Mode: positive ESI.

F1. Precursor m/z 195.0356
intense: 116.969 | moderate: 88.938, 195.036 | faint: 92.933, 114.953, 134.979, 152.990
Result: Likely inorganic or metal-containing ion. (p = 0.80). Elutes at 0.9 min.

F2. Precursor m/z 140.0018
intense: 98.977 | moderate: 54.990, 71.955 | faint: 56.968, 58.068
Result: Likely inorganic or metal-containing ion. (p = 0.80). Elutes at 1.0 min.

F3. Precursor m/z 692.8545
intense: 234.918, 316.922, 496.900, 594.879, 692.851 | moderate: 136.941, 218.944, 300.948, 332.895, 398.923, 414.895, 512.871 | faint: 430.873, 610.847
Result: Likely inorganic or metal-containing ion. (p = 0.80). Elutes at 0.4 min.

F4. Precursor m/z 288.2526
intense: 288.253 [C16H34NO3+ (precursor)] | moderate: 88.078, 106.087, 227.200 [C14H27O2+ (C2H7NO lost)] | faint: 55.062, 57.074, 70.070, 95.087, 109.101 [C8H13+], 191.179 [C14H23+ (C2H11NO3 lost)], 226.213, 253.211, 270.244 [C16H32NO2+ (H2O lost)], 271.238
Result: Ion formula C16H34NO3+; adduct and structure open. A better scan would help confirm this. (p = 0.93). Elutes at 0.9 min.

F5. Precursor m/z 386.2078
intense: 313.119 [C15H22O5P+ (C4H11N lost)], 369.183 [C19H30O5P+ (NH3 lost)] | moderate: 257.056 [C11H14O5P+] | faint: 83.050 [C5H7O+], 83.062, 175.018, 227.045, 249.110, 312.125, 327.070, 386.204
Result: Best ion formula, uncertain: C19H33NO5P+. (p = 0.57). Elutes at 0.9 min.

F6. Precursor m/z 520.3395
intense: 184.074 [C5H15NO4P+], 520.339 [C26H51NO7P+ (precursor)] | moderate: 104.109, 502.328 [C26H49NO6P+ (H2O lost)] | faint: 86.099, 125.000 [C2H6O4P+], 166.062, 258.109, 337.274 [C21H37O3+], 443.254, 518.695
Result: A weak lead: LPC 18:2, C26H50NO7P, [M+H]+. (p = 0.58). Elutes at 1.3 min.

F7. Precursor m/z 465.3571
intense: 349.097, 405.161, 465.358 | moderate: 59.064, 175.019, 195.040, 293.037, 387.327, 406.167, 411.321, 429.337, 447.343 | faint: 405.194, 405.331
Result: Best ion formula, uncertain: C28H49O5+. A better scan would help confirm this. Elutes at 1.0 min.

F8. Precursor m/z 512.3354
intense: 512.334 [C24H51NO8P+ (precursor)] | moderate: 184.075, 494.321 | faint: 86.095 [C5H12N+], 104.109, 116.967, 166.063 [C5H13NO3P+], 195.035, 195.052, 227.193, 391.981, 468.356
Result: A weak lead: LPC 16:0;O, C24H50NO8P, [M+H]+. (p = 0.94). Elutes at 1.2 min.

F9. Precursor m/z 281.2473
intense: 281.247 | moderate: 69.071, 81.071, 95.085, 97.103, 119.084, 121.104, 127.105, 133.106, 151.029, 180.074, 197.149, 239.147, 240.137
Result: Likely formula C18H32O2 ([M+H]+, ion C18H33O2+). Elutes at 1.0 min.

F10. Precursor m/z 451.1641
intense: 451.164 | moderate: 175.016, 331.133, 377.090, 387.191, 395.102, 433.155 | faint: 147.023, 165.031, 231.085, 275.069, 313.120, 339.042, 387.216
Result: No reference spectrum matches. Candidate ion formulas, none certain: C19H33O8P2+ (85% of fragment height). Losses from the precursor: H2O to 433.155, C4H8 to 395.102. Elutes at 0.9 min.

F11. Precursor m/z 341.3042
intense: 281.247 [C18H33O2+ (C3H8O lost)] | moderate: 95.085 [C7H11+], 152.059, 165.069, 229.039, 245.221, 263.232 | faint: 65.052, 81.068, 129.091 [C7H13O2+], 195.030, 214.947
Result: Best ion formula, uncertain: C21H41O3+. (p = 0.83). Elutes at 1.0 min.
Ranked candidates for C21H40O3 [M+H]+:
  2-propan-2-yloxyoctadec-9-enoic acid, CCCCCCCCC=CCCCCCCC(OC(C)C)C(=O)O (0.08)
  2-propan-2-yloxyoctadec-12-enoic acid, CCCCCC=CCCCCCCCCCC(OC(C)C)C(=O)O (0.07)
  none of these (0.85)

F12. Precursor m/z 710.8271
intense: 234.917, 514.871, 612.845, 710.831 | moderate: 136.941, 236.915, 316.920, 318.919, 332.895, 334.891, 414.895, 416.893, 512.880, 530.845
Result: Probably not a sample metabolite as such: salt cluster ion, C9H13O20PNa7K2+. (p = 0.53). Elutes at 0.4 min.

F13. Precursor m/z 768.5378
intense: 376.260 [C21H34N3O3+], 393.286 [C21H37N4O3+] | moderate: 751.510 [C42H67N6O6+ (NH3 lost)], 768.537 [C42H70N7O6+ (precursor)]
Result: [2M+NH4]+ of C21H33N3O3; best candidate, uncertain: CC(C)(C)C(=O)Nc1cc(NC(=O)C(C)(C)C)cc(NC(=O)C(C)(C)C)c1. Another ion of the same compound would help confirm this. (p = 0.64). Elutes at 0.6 min.

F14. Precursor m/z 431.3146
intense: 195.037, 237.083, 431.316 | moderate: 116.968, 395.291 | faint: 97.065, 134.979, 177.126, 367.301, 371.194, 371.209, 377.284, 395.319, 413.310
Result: Best ion formula, uncertain: C27H43O4+. Elutes at 0.8 min.

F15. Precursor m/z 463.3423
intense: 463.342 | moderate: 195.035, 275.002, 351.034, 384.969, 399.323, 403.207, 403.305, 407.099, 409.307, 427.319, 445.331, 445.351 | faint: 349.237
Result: Ion formula C28H47O5+; adduct and structure open. Elutes at 0.8 min.

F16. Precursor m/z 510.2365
intense: 451.163 [C19H33O8P2+ (C3H9N lost)], 493.211 [C22H39O8P2+ (NH3 lost)] | moderate: 331.128, 377.094, 387.194, 394.083, 395.102 [C15H25O8P2+], 433.158, 510.235 [C22H42NO8P2+ (precursor)] | faint: 175.016 [C6H8O4P+], 275.071, 339.036, 395.131, 450.153
Result: Likely formula C22H38O8P2 ([M+NH4]+, ion C22H42NO8P2+). A better scan would help confirm this. (p = 0.79). Elutes at 0.9 min.

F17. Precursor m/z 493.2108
intense: 451.164 [C19H33O8P2+ (C3H6 lost)], 493.208 [C22H39O8P2+ (precursor)] | moderate: 175.014, 331.131, 377.091 [C15H23O7P2+], 387.196, 395.101 [C15H25O8P2+ (C7H14 lost)], 433.154 [C19H31O7P2+ (C3H8O lost)] | faint: 165.034, 231.075, 313.114, 321.029 [C11H15O7P2+], 339.035, 437.147
Result: Best ion formula, uncertain: C22H39O8P2+. Another ion of the same compound would help confirm this. (p = 0.69). Elutes at 0.9 min.

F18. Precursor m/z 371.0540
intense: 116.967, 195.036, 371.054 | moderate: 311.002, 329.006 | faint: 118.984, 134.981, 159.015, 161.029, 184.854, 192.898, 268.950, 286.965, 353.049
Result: Likely metal adduct ion. (p = 0.78). Elutes at 1.2 min.

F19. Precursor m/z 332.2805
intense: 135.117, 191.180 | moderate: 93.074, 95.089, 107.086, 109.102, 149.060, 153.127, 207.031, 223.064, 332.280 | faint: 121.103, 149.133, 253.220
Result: Ion formula C18H38NO4+; adduct and structure open. A better scan would help confirm this. Much of the strong signal is not assigned to this ion. Elutes at 0.9 min.

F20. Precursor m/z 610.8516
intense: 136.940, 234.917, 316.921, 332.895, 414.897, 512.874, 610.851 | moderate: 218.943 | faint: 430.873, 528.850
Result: Likely inorganic or metal-containing ion. (p = 0.80). Elutes at 0.4 min.

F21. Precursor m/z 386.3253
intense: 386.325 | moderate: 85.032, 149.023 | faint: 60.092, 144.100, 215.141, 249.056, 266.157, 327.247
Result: Best ion formula, uncertain: C22H44NO4+. Elutes at 1.1 min.

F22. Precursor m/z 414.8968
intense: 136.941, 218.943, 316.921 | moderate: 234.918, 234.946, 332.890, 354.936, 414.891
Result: Likely inorganic or metal-containing ion. A better scan would help confirm this. (p = 0.53). Elutes at 0.5 min.

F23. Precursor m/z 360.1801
intense: 163.075 [C10H11O2+] | moderate: 105.034 [C7H5O+], 343.154 [C20H23O5+ (NH3 lost)] | faint: 360.181 [C20H26NO5+ (precursor)]
Result: Tentatively Di(propylene glycol) dibenzoate, CC(COCC(C)OC(=O)c1ccccc1)OC(=O)c1ccccc1 or a related isomer (C20H22O5, [M+NH4]+). (p = 0.58). Elutes at 1.0 min.
Ranked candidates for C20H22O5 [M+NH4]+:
  Di(propylene glycol) dibenzoate, CC(COCC(C)OC(=O)c1ccccc1)OC(=O)c1ccccc1 (0.40)
  3-(3-benzoyloxypropoxy)propyl benzoate, O=C(OCCCOCCCOC(=O)c1ccccc1)c1ccccc1 (0.08)
  2-(2-benzoyloxypropoxy)propyl benzoate, CC(COC(=O)c1ccccc1)OCC(C)OC(=O)c1ccccc1 (0.04)
  2-(1-benzoyloxypropan-2-yloxy)propyl benzoate, CC(COC(=O)c1ccccc1)OC(C)COC(=O)c1ccccc1 (0.03)
  none of these (0.45)

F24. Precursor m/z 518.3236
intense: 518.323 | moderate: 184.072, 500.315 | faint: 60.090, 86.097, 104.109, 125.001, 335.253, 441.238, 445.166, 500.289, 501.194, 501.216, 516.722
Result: Ion formula C26H49NO7P+; adduct and structure open. A better scan would help confirm this. Elutes at 1.1 min.

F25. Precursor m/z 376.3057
intense: 135.116 [C10H15+], 151.095 [C6H15O4+], 191.181 [C14H23+], 376.302 [C20H42NO5+ (precursor)] | moderate: 69.073, 95.088, 109.102 [C8H13+], 153.126, 209.193, 292.195, 302.181, 315.991, 341.267 [C20H37O4+ (H2O + NH3 lost)], 359.321
Result: Likely formula C20H38O5 ([M+NH4]+, ion C20H42NO5+). A better scan would help confirm this. (p = 0.83). Elutes at 0.9 min.

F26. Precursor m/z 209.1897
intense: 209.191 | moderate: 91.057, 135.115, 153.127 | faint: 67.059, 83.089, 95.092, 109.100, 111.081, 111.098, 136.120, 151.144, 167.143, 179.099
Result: Ion formula C14H25O+; adduct and structure open. Elutes at 0.9 min.

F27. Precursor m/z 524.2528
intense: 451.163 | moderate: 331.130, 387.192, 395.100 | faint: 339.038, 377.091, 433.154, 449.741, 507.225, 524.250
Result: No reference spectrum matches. No confident formula. Elutes at 0.9 min.

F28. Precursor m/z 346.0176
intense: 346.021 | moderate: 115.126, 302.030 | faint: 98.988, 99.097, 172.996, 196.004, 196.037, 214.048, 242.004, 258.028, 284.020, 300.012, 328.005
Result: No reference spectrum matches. No confident formula. Losses from the precursor: CO2 to 302.030, CH2O2 to 300.012. Elutes at 1.1 min.

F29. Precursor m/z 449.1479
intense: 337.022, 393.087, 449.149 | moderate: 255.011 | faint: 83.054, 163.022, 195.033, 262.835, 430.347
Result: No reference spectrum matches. Candidate ion formulas, none certain: C20H25N4O6S+ (80% of fragment height). Losses from the precursor: C4H8 to 393.087. Elutes at 0.9 min.

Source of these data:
Organism listed for the study: Homo sapiens/Rattus norvegicus
Method: QTOF positive mode
Study: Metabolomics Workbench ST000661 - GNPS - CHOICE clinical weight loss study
